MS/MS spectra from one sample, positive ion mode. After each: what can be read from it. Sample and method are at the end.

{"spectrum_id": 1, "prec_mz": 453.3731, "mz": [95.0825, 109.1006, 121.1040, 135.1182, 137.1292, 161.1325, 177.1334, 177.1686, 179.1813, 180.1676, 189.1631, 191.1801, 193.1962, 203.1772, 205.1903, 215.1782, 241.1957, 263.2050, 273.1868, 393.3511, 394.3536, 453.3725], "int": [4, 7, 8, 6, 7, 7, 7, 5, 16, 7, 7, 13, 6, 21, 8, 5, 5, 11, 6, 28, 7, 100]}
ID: The ion is C31H49O2+. Elutes at 9.0 min.

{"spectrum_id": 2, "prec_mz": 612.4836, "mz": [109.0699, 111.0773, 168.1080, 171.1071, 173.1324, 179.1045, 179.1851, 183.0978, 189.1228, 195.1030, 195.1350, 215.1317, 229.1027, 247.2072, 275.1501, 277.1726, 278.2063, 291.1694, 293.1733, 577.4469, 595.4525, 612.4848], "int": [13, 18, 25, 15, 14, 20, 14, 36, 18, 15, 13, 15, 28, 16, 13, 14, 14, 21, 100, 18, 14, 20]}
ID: Precursor loses H2O + NH3 to 577.4469. By mass alone: 173.1324 C13H17+. No formula scored well. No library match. Elutes at 9.0 min.

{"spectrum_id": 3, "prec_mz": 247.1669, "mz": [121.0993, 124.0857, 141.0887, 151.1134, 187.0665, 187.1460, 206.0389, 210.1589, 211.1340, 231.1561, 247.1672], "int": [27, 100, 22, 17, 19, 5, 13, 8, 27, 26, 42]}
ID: Best ion formula, uncertain: C12H19N6+. A better scan would help confirm this. Elutes at 9.1 min.

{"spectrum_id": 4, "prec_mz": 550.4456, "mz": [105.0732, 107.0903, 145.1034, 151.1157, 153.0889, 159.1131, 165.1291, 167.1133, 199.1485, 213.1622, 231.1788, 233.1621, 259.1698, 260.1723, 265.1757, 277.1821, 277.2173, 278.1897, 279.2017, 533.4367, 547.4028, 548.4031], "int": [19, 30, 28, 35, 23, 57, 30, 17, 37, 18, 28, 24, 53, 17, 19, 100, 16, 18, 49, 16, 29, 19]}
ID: Best ion formula, uncertain: C33H60NO5+. Some main peaks are unassigned, so the spectrum may be mixed. Elutes at 8.9 min.

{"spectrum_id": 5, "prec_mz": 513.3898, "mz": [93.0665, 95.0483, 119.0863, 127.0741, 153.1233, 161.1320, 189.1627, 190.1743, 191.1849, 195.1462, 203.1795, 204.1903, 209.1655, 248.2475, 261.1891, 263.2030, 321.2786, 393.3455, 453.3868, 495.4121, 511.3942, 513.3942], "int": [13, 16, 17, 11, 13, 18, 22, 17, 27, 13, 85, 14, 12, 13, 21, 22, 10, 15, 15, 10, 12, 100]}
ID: The ion is C33H53O4+. A better scan would help confirm this. Elutes at 9.0 min.

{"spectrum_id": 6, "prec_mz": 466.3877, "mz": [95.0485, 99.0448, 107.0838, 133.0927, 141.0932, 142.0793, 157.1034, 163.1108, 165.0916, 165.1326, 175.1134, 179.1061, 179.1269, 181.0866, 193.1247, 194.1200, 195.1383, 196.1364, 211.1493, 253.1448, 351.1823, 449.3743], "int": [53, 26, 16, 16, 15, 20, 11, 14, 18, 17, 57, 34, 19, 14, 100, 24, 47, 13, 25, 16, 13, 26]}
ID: Best ion formula, uncertain: C28H52NO4+. Elutes at 8.8 min.

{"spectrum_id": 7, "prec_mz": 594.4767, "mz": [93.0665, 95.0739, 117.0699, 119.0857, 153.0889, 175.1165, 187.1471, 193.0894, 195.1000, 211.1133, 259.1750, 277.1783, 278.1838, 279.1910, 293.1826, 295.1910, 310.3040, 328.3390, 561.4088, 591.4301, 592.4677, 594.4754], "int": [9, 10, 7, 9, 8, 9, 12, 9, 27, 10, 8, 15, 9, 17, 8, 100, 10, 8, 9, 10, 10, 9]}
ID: By mass alone: 119.0857 C9H11+, 117.0699 C9H9+. No formula scored well. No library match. Elutes at 8.8 min.

{"spectrum_id": 8, "prec_mz": 512.4304, "mz": [83.0834, 95.0837, 99.0433, 100.0484, 101.0593, 113.0590, 129.0528, 133.1003, 151.1080, 157.1024, 175.1128, 176.1124, 177.1274, 193.1233, 194.1270, 195.1379, 196.1427, 211.1333, 212.1371, 239.1641, 477.4022, 512.4258], "int": [1, 2, 7, 1, 3, 3, 1, 2, 1, 1, 6, 1, 1, 16, 2, 17, 2, 100, 12, 1, 1, 1], "assignment": ["", "", "C5H7O2+", "", "", "", "", "", "", "", "C12H15O+", "", "", "C12H17O2+", "", "C12H19O2+", "", "C12H19O3+", "", "", "", "precursor"]}
ID: Best ion formula, uncertain: C30H58NO5+. Elutes at 8.8 min.

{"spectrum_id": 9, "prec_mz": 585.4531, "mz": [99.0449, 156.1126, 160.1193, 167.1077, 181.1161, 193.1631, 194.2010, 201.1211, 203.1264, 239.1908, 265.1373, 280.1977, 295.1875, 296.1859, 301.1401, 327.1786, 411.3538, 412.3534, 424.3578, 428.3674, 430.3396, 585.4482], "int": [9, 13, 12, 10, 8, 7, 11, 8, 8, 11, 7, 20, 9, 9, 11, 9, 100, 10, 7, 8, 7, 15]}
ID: By mass alone: 167.1077 C10H15O2+, 99.0449 C5H7O2+. No formula scored well. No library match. Elutes at 9.1 min.

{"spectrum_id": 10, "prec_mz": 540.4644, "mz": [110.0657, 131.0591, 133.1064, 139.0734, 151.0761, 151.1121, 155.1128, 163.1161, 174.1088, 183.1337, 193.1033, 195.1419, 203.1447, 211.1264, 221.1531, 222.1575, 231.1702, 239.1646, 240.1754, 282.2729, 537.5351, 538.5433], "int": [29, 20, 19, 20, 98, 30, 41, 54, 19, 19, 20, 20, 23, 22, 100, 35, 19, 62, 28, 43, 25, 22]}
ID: No formula scored well. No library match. Elutes at 9.0 min.

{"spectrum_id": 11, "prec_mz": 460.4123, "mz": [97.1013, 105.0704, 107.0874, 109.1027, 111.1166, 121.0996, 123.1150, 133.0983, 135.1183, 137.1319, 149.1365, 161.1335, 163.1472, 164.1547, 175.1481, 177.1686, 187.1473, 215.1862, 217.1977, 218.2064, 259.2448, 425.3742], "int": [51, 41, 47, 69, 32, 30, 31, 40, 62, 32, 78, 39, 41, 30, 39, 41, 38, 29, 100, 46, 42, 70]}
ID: Best ion formula, uncertain: C30H54NO2+. Some main peaks are unassigned, so the spectrum may be mixed. Elutes at 8.8 min.

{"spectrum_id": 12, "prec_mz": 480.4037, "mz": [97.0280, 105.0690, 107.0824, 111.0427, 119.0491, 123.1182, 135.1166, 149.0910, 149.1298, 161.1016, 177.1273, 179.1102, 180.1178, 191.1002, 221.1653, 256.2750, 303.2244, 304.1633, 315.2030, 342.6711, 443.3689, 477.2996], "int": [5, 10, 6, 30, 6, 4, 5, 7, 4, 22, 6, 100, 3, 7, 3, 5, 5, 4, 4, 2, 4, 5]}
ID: Best ion formula, uncertain: C29H54NO4+. Some main peaks are unassigned, so the spectrum may be mixed. Elutes at 9.0 min.

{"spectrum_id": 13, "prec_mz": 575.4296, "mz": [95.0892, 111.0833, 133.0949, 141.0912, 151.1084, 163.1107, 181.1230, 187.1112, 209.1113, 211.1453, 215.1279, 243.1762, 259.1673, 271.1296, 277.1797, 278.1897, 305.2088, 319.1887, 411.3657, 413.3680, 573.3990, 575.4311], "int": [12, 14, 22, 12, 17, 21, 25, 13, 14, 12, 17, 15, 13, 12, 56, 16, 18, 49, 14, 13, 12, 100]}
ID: Best ion formula, uncertain: C35H59O6+. Elutes at 8.9 min.

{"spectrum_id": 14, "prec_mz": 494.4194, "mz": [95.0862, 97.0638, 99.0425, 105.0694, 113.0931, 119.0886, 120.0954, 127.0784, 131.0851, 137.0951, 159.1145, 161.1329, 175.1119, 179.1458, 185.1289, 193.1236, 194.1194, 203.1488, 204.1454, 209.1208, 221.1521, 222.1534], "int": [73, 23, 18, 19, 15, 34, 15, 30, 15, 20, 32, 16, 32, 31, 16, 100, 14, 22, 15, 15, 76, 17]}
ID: By mass alone: 161.1329 C12H17+, 131.0851 C10H11+, 105.0694 C8H9+, 95.0862 C7H11+. No formula scored well. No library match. Elutes at 8.8 min.

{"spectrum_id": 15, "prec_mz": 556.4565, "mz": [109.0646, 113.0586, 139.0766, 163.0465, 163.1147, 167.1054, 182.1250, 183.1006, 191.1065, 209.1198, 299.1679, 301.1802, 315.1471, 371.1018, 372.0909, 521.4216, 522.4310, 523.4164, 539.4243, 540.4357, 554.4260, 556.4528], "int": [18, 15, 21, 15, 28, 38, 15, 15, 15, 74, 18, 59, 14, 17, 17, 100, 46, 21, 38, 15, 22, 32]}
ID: Precursor loses H2O + NH3 to 521.4216. No formula scored well. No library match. Elutes at 9.0 min.

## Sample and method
Mass spectrometer: maXis
Run details: run type: blank
Data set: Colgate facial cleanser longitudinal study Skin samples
